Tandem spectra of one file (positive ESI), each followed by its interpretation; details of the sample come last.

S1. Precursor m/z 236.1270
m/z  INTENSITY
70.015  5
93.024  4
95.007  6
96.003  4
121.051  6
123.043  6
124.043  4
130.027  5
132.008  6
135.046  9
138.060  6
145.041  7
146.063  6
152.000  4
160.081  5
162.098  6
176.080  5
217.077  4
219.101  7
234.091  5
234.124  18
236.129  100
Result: Neutral losses: NH3 to 219.101. Fragments with one fitting formula: 121.051 C5H5N4+. RT 0.7 min.

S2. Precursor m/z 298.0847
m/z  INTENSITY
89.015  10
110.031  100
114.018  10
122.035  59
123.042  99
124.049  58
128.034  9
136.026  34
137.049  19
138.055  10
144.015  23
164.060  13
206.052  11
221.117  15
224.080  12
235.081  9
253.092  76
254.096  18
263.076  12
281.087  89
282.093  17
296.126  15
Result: Fragments with one fitting formula: 138.055 C7H8NO2+, 128.034 C5H6NO3+, 122.035 C5H4N3O+. RT 0.9 min.

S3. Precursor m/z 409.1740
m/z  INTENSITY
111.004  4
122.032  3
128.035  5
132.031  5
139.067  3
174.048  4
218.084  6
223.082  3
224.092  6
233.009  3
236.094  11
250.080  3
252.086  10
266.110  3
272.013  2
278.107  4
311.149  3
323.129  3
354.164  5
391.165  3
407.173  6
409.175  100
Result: Ion formula probably C21H26N2NaO5+. Confidence 0.66. RT 1.0 min.
Assigned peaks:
311.149: C17H22NNaO3+•
252.086: C12H14NO5+
236.094: C15H12N2O+•
224.092: C11H14NO4+
218.084: C15H10N2+•
128.035: C5H6NO3+

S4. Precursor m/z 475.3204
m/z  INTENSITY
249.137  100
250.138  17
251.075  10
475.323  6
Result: Candidate ion formulas, none certain: C24H47N2O5S+ (70% of fragment height). RT 1.5 min.

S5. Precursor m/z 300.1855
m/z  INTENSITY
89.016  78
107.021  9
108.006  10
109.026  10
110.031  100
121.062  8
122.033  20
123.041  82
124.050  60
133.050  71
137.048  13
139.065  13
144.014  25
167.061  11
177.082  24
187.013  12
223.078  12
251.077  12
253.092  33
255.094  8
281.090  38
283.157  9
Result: Fragments with one fitting formula: 124.050 C5H6N3O+. RT 2.2 min.

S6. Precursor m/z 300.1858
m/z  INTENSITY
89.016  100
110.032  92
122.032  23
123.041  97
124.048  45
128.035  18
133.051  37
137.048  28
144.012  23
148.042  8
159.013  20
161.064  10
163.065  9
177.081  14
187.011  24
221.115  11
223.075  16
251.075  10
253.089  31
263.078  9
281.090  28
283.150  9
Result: Unassigned. RT 2.2 min.

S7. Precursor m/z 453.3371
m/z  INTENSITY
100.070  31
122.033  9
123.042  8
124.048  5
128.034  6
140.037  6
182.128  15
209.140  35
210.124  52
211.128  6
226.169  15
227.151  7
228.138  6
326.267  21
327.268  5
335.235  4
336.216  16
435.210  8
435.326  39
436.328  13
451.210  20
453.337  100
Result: Neutral losses: H2O to 435.326. Fragments with one fitting formula: 128.034 C5H6NO3+. RT 2.2 min.

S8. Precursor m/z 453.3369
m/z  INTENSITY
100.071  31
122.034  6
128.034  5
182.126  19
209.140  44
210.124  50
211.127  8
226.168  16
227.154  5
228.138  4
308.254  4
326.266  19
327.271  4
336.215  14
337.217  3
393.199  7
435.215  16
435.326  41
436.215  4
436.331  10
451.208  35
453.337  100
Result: Ion formula probably C30H45O3+. A better scan would help confirm this. RT 2.3 min.

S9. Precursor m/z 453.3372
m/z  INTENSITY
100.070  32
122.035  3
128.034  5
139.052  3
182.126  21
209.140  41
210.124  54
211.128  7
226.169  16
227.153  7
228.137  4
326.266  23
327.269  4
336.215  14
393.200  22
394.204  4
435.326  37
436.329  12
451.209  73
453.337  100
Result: Ion formula probably C30H45O3+. A better scan would help confirm this. Much of the strong signal is not assigned to this ion. RT 2.4 min.

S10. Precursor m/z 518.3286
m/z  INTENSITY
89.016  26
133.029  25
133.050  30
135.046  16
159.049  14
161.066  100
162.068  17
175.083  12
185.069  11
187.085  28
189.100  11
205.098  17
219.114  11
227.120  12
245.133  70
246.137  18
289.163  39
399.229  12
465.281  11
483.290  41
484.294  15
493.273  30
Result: Neutral losses: H2O + NH3 to 483.290. Fragments with one fitting formula: 133.050 C6H5N4+. RT 2.8 min.

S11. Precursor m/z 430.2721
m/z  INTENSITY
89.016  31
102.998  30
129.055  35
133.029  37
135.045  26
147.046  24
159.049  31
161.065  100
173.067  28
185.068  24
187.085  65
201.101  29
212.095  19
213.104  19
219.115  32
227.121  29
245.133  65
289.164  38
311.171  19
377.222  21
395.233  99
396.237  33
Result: Neutral losses: H2O + NH3 to 395.233. Fragments with one fitting formula: 129.055 C6H9O3+. RT 2.8 min.

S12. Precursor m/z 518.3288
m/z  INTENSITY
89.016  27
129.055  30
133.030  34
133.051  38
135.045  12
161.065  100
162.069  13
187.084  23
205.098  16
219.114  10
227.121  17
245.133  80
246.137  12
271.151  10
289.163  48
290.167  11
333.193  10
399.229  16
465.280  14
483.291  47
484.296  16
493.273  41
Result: Neutral losses: H2O + NH3 to 483.291. Fragments with one fitting formula: 133.051 C6H5N4+, 129.055 C6H9O3+. RT 2.9 min.

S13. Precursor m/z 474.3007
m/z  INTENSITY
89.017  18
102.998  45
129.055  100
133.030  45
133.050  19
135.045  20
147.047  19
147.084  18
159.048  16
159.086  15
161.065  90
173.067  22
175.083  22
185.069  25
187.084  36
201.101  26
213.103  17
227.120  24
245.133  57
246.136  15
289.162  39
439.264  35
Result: Neutral losses: H2O + NH3 to 439.264. Fragments with one fitting formula: 133.050 C5H9O4+, 129.055 C6H9O3+. RT 2.9 min.

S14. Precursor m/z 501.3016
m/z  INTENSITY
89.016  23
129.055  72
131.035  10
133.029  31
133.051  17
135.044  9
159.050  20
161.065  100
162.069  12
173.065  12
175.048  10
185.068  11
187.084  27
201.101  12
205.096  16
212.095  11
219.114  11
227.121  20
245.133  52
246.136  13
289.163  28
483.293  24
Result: Fragments with one fitting formula: 133.051 C6H5N4+, 129.055 C6H9O3+. RT 2.9 min.

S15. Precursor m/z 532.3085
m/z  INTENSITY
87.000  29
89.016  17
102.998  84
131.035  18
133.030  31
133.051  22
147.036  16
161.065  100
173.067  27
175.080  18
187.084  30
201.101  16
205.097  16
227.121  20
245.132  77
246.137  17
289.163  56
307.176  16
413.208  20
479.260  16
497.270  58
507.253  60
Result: Neutral losses: H2O + NH3 to 497.270. Fragments with one fitting formula: 133.051 C6H5N4+. RT 2.9 min.

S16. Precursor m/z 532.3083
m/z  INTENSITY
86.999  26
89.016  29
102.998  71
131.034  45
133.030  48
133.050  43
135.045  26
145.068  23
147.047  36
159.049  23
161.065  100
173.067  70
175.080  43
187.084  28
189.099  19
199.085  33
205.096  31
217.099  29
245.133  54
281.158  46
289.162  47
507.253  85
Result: Fragments with one fitting formula: 133.050 C5H9O4+, 131.034 C5H7O4+. RT 2.9 min.

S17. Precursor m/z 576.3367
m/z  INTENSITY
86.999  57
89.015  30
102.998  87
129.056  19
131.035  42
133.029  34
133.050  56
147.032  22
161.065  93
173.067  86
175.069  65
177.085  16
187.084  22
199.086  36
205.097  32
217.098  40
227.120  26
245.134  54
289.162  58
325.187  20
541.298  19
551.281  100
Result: Neutral losses: H2O + NH3 to 541.298. Fragments with one fitting formula: 133.050 C6H5N4+. RT 2.9 min.

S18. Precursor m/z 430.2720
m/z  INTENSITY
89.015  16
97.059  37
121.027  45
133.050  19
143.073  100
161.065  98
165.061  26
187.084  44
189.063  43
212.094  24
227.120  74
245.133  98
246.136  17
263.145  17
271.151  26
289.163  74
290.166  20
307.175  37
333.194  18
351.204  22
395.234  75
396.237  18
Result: Neutral losses: H2O + NH3 to 395.234. Fragments with one fitting formula: 133.050 C5H9O4+. RT 2.9 min.

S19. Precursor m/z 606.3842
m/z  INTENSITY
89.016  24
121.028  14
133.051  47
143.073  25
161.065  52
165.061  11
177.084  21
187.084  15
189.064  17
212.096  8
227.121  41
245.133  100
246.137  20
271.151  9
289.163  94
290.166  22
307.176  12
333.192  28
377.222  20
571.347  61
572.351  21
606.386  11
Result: Neutral losses: H2O + NH3 to 571.347. Fragments with one fitting formula: 133.051 C6H5N4+. RT 2.9 min.

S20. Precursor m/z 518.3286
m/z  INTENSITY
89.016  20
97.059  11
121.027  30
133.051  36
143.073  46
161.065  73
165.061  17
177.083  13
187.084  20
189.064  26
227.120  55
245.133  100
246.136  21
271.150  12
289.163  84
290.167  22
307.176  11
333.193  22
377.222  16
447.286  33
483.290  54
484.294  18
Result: Neutral losses: H2O + NH3 to 483.290. Fragments with one fitting formula: 133.051 C6H5N4+. RT 2.9 min.

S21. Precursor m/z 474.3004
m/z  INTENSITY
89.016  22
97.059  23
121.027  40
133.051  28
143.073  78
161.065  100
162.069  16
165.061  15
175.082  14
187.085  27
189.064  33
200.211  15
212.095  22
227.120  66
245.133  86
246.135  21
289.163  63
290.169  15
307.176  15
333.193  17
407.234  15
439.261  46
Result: Neutral losses: H2O + NH3 to 439.261. Fragments with one fitting formula: 133.051 C6H5N4+. RT 3.0 min.

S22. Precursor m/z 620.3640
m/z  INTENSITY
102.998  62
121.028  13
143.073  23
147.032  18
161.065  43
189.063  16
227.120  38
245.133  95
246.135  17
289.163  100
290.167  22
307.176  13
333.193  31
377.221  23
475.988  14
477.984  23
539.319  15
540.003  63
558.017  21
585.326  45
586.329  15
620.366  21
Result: Neutral losses: H2O + NH3 to 585.326. RT 3.0 min.

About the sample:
Source: Pseudo-nitzschia multistriata
Instrument: impact HD
Study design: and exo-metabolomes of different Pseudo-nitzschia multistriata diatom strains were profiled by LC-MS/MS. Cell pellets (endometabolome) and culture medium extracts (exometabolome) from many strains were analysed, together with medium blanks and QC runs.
Sample: material: culture supernatant (exometabolome); extract: methanol; C18 solid phase extraction
Dataset: Pseudo-nitzschia multistriata
